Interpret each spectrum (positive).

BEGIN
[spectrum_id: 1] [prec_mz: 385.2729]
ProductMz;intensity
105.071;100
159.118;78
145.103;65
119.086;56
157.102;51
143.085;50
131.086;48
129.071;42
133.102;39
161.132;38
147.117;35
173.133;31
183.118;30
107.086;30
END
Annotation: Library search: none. No formula scored well. Low-mass fragments fit 173.133 C13H17+, 161.132 C12H17+, 159.118 C12H15+, 157.102 C12H13+, 147.117 C11H15+, 133.102 C10H13+, 131.086 C10H11+, 129.071 C10H9+, 119.086 C9H11+, 107.086 C8H11+, 105.071 C8H9+. RT 86 s. Collision energy 15.

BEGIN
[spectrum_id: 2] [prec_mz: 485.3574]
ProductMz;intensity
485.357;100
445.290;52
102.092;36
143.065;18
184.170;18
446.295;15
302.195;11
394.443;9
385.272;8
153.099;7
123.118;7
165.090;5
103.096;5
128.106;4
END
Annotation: Composition C26H49N2O6+; not identified further. This scan alone may not settle the call. RT 87 s. Collision energy 15.

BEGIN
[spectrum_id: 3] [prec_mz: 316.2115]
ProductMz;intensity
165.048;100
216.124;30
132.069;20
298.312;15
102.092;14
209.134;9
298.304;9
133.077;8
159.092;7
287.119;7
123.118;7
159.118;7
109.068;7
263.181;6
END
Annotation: Ion formula probably C16H30NO5+. This scan alone may not settle the call. RT 87 s. Collision energy 15.

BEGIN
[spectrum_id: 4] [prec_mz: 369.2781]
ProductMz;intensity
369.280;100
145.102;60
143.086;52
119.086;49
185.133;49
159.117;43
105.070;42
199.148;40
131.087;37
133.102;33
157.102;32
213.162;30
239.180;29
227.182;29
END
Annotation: Likely formula C25H40O4 ([M+H-2H2O]+, ion C25H37O2+). RT 90 s. Collision energy 15.
Peak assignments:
- 369.280 = C25H37O2+ precursor
- 239.180 = C18H23+
- 185.133 = C14H17+
- 159.117 = C12H15+
- 157.102 = C12H13+
- 145.102 = C11H13+
- 143.086 = C11H11+
- 133.102 = C10H13+
- 119.086 = C9H11+
- 105.070 = C8H9+

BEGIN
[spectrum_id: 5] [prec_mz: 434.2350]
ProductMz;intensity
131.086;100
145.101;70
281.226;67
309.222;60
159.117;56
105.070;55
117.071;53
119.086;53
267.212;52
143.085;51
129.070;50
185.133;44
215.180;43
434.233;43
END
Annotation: Tentatively the lipid FA 22:7 amide of taurine (C24H35NO4S, [M+H]+). RT 91 s. Collision energy 15.
Peak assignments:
- 434.233 = C24H36NO4S+ precursor
- 309.222 = C22H29O+
- 281.226 = C21H29+
- 267.212 = C20H27+
- 215.180 = C16H23+
- 185.133 = C14H17+
- 159.117 = C12H15+
- 145.101 = C11H13+
- 131.086 = C10H11+
- 129.070 = C10H9+
- 119.086 = C9H11+
- 117.071 = C9H9+
- 105.070 = C8H9+

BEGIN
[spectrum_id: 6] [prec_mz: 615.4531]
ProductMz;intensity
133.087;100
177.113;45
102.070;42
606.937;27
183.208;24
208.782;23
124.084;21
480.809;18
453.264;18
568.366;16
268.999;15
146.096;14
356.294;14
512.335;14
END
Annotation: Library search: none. No formula scored well. Low-mass fragments fit 133.087 C6H13O3+. The spectrum may be mixed. RT 91 s. Collision energy 15.

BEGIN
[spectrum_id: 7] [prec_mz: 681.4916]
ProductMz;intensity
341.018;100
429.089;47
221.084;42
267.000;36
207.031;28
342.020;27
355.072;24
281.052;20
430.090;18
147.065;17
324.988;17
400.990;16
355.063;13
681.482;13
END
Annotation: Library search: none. No formula scored well. The spectrum may be mixed. RT 95 s. Collision energy 15.

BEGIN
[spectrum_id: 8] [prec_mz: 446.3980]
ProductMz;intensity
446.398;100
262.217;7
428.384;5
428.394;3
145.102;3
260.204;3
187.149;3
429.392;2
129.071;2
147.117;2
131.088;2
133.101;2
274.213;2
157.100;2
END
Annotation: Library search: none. No formula scored well. Low-mass fragments fit 147.117 C11H15+, 133.101 C10H13+. RT 96 s. Collision energy 15.

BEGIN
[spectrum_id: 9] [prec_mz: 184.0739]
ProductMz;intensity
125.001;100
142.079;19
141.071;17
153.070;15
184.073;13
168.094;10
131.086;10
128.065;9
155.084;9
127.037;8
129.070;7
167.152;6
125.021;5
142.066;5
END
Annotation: Composition C5H15NO4P+; not identified further. This scan alone may not settle the call. RT 116 s. Collision energy 15.
Peak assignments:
- 184.073 = C5H15NO4P+ precursor
- 125.001 = C2H6O4P+

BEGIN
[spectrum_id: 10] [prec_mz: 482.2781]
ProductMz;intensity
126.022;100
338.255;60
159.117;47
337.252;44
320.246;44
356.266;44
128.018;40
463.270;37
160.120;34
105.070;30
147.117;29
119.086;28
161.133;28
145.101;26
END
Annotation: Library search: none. No formula scored well. Low-mass fragments fit 161.133 C12H17+, 159.117 C12H15+, 147.117 C11H15+, 145.101 C11H13+, 119.086 C9H11+, 105.070 C8H9+. RT 122 s. Collision energy 15.

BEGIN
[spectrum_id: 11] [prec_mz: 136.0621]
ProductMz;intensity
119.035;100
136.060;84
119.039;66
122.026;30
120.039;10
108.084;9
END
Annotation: Composition C5H6N5+; not identified further. RT 134 s. Collision energy 15.

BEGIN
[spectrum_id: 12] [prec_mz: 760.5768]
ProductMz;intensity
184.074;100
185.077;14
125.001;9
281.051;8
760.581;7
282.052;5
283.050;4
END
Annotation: Probably PC 34:2, C42H80NO8P, as [M+H]+. The selected precursor is its M+2 isotope peak. RT 140 s. Collision energy 15.

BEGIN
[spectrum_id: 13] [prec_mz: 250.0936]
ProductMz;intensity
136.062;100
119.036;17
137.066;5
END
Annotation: Composition C10H12N5O3+; not identified further. This scan alone may not settle the call. RT 145 s. Collision energy 15.
Structure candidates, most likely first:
- Adenosine, Nc1ncnc2c1ncn2C1OC(CO)C(O)C1O as [M+H-H2O]+: 30%
- Nc1ncnc2c1ncn2C1OC(CO)=CC1O as [M+H]+: 6%
- 5-(6-aminopurin-9-yl)-3-hydroxyoxolane-2-carbaldehyde, Nc1ncnc2c1ncn2C1CC(O)C(C=O)O1 as [M+H]+: 4%
- other: 60%
Peak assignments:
- 136.062 = C5H6N5+
- 119.036 = C5H3N4+

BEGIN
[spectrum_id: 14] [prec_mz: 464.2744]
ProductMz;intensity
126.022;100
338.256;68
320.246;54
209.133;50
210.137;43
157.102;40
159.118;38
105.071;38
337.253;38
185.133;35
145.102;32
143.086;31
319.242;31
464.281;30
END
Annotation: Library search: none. No formula scored well. Low-mass fragments fit 159.118 C12H15+, 157.102 C12H13+, 145.102 C11H13+, 143.086 C11H11+, 105.071 C8H9+. RT 166 s. Collision energy 15.

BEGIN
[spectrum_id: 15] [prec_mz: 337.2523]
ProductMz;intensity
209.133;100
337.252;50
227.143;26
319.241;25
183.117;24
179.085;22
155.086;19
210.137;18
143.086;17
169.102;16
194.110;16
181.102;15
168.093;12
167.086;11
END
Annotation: Ion formula probably C24H33O+. Possibly formed in the source. RT 175 s. Collision energy 15.
Peak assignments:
- 337.252 = C24H33O+ precursor
- 227.143 = C16H19O+
- 209.133 = C16H17+
- 194.110 = C15H14+•
- 183.117 = C14H15+
- 181.102 = C14H13+
- 179.085 = C14H11+
- 169.102 = C13H13+
- 168.093 = C13H12+•
- 167.086 = C13H11+
- 155.086 = C12H11+
- 143.086 = C11H11+

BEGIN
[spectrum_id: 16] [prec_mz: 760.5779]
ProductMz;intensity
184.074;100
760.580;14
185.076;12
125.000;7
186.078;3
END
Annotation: Tentatively the lipid PC 34:2 (C42H80NO8P, [M+H]+). The selected precursor is its M+2 isotope peak. RT 177 s. Collision energy 15.

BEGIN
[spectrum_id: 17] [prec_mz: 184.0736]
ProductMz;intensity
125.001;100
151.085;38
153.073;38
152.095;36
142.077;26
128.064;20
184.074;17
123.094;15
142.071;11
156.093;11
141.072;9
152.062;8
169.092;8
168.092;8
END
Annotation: Ion formula probably C5H15NO4P+. This scan alone may not settle the call. RT 194 s. Collision energy 15.

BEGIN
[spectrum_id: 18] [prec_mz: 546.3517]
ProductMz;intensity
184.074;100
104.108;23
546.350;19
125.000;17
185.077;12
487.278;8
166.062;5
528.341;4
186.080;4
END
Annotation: Composition C26H54NNaO7P+; not identified further. This ion alone may not settle the call. RT 199 s. Collision energy 15.
Peak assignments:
- 546.350 = C26H54NNaO7P+ precursor
- 104.108 = C5H14NO+

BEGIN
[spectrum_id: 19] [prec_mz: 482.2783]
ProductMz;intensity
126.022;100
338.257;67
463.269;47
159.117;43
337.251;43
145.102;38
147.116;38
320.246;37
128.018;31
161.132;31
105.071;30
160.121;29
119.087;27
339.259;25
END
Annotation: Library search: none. No formula scored well. Low-mass fragments fit 159.117 C12H15+, 145.102 C11H13+, 105.071 C8H9+. RT 203 s. Collision energy 15.

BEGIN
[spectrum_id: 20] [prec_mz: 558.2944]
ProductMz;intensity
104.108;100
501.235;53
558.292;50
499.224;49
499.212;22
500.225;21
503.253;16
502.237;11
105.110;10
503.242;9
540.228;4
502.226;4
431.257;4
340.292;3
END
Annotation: Tentatively the lipid LPC 18:2 (C26H50NO7P, [M+K]+). RT 211 s. Collision energy 15.
Peak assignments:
- 558.292 = C26H50KNO7P+ precursor
- 503.253 = C23H45KO7P+
- 499.224 = C23H41KO7P+
- 104.108 = C5H14NO+

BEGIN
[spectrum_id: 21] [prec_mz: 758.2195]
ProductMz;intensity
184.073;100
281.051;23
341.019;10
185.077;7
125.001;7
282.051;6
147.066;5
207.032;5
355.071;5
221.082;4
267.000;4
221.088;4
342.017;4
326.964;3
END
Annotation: Likely siloxane background ion. This scan alone may not settle the call. The spectrum may be mixed. RT 224 s. Collision energy 15.

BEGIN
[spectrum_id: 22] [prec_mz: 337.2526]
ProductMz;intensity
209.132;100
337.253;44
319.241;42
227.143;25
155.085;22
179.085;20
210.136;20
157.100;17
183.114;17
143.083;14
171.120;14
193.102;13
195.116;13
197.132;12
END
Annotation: Ion formula probably C24H33O+. This scan alone may not settle the call. RT 225 s. Collision energy 15.

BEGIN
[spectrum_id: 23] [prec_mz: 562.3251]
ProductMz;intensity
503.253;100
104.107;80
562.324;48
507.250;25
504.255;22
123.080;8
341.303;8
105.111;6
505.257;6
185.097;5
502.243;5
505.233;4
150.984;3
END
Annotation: Ion formula probably C26H54KNO7P+. This scan alone may not settle the call. RT 240 s. Collision energy 15.

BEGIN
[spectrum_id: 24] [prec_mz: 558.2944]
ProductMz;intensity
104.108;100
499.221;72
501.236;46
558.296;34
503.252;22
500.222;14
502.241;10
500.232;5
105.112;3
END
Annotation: Ion formula probably C26H50KNO7P+. This ion alone may not settle the call. RT 243 s. Collision energy 15.

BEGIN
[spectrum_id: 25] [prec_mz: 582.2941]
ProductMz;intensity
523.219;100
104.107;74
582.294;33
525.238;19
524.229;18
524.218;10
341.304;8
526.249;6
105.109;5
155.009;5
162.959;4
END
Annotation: Ion formula probably C28H50KNO7P+. This ion alone may not settle the call. RT 244 s. Collision energy 15.
Peak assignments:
- 582.294 = C28H50KNO7P+ precursor
- 525.238 = C25H43KO7P+
- 524.229 = C25H42KO7P+•
- 524.218 = C24H40KNO7P+
- 104.107 = C5H14NO+

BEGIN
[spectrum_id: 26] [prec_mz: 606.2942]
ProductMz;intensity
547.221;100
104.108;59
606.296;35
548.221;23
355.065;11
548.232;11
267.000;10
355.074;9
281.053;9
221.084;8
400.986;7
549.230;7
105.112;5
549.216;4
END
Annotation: Ion formula probably C30H50KNO7P+. RT 244 s. Collision energy 15.

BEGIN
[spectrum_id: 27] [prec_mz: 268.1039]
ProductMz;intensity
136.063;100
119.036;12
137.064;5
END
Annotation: [M+H]+ of C10H13N5O4; best candidate, uncertain: Adenosine, Nc1ncnc2c1ncn2C1OC(CO)C(O)C1O. RT 246 s. Collision energy 15.
Structure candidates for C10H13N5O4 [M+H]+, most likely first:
- Adenosine, Nc1ncnc2c1ncn2C1OC(CO)C(O)C1O: 65%
- other: 35%
Peak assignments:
- 136.063 = C5H6N5+
- 119.036 = C5H3N4+

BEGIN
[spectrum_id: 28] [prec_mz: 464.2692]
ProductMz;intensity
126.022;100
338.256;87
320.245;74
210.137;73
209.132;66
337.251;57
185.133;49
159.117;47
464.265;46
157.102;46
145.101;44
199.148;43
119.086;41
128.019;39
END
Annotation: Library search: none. No formula scored well. Low-mass fragments fit 159.117 C12H15+, 157.102 C12H13+, 145.101 C11H13+, 119.086 C9H11+. RT 253 s. Collision energy 15.

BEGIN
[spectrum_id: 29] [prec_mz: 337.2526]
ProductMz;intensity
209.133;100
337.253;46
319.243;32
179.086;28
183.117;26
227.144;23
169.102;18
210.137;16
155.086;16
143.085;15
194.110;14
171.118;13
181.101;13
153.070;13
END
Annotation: Likely calcium adduct ion: CaC18H37N2O+. RT 260 s. Collision energy 15.

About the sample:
Mass spectrometer: Waters SYNAPT G2-S
